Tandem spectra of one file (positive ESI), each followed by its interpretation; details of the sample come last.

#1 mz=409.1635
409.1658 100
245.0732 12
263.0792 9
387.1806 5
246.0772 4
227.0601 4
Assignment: Ion formula probably C22H26NaO6+. A better scan would help confirm this. tR 318 s.

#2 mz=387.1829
105.0708 100 C8H9+
229.1095 76 C11H17O5+
230.1169 30
231.1250 26 C11H19O5+
121.0648 22 C8H9O+
320.1469 9
93.0707 7 C7H9+
215.0931 7 C10H15O5+
85.0286 6 C4H5O2+
215.0217 5
Assignment: Ion formula probably C22H27O6+. A better scan would help confirm this. tR 321 s.
Candidates for C22H26O6 [M+H]+, with the chance of each: 27% Cc1ccc(C2OC3COC(c4ccc(C)cc4)OC3C(C(O)CO)O2)cc1; 5% Cc1cccc(C2OC3COC(c4cccc(C)c4)OC3C(C(O)CO)O2)c1; 4% Cc1ccc(C2OC3COC(c4ccccc4C)OC3C(C(O)CO)O2)cc1; 64% not listed

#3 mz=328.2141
149.0614 100 C9H9O2+
105.0331 30 C7H5O+
264.1975 17 C16H26NO2+ (loss of CH2O2 + H2O)
147.1186 15 C11H15+
116.0715 12 C5H10NO2+
165.0551 12 C9H9O3+
193.1273 11
135.0825 11 C9H11O+
109.0660 9 C7H9O+
133.1033 8 C10H13+
Assignment: Ion formula C17H30NO5+; adduct and structure open. A better scan would help confirm this. tR 313 s.

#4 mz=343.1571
105.0343 100 C7H5O+
163.0769 86 C10H11O2+
215.0229 10
164.0806 9
149.0610 7 C9H9O2+
106.0391 7
131.0080 4
121.0301 4
285.0768 4
231.0227 4
Assignment: Tentatively Di(propylene glycol) dibenzoate, CC(COCC(C)OC(=O)c1ccccc1)OC(=O)c1ccccc1 (C20H22O5, [M+H]+). Class: Benzene and substituted derivatives. tR 309 s.
Candidates for C20H22O5 [M+H]+, with the chance of each: 60% Di(propylene glycol) dibenzoate, CC(COCC(C)OC(=O)c1ccccc1)OC(=O)c1ccccc1; 11% 2-(2-benzoyloxypropoxy)propyl benzoate, CC(COC(=O)c1ccccc1)OCC(C)OC(=O)c1ccccc1; 10% 3-(3-benzoyloxypropoxy)propyl benzoate, O=C(OCCCOCCCOC(=O)c1ccccc1)c1ccccc1; 9% 2-(1-benzoyloxypropan-2-yloxy)propyl benzoate, CC(COC(=O)c1ccccc1)OC(C)COC(=O)c1ccccc1; 10% not listed

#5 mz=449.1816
449.1808 100 precursor
333.0931 21 C15H18NaO7+
241.1449 10 C13H21O4+
259.1558 10 C13H23O5+
125.0959 9 C8H13O+
447.2359 6
203.1284 6 C10H19O4+
185.1200 6
233.0787 6
149.0612 6 C9H9O2+
Assignment: Ion formula probably C21H30NaO9+. A better scan would help confirm this. tR 304 s.

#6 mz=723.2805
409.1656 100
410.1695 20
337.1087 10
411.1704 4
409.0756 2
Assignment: Formula candidates: C42H43O11+ 0.16. tR 322 s.

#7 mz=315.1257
149.0610 100 C9H9O2+
105.0344 32 C7H5O+
150.0650 10
106.0364 3
Assignment: [M+H]+ of C18H18O5; probably Diethylene glycol dibenzoate, O=C(OCCOCCOC(=O)c1ccccc1)c1ccccc1 or a near isomer. tR 294 s.
Candidates for C18H18O5 [M+H]+, with the chance of each: 48% Diethylene glycol dibenzoate, O=C(OCCOCCOC(=O)c1ccccc1)c1ccccc1; 52% not listed

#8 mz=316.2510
149.0607 100 C9H9O2+
105.0340 45 C7H5O+
85.0285 14 C4H5O2+
150.0645 8
316.2490 4 precursor
106.0372 3
Assignment: Ion formula probably C17H34NO4+. tR 300 s.

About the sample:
Organism: Homo sapiens
Acquired on: maXis
Preparation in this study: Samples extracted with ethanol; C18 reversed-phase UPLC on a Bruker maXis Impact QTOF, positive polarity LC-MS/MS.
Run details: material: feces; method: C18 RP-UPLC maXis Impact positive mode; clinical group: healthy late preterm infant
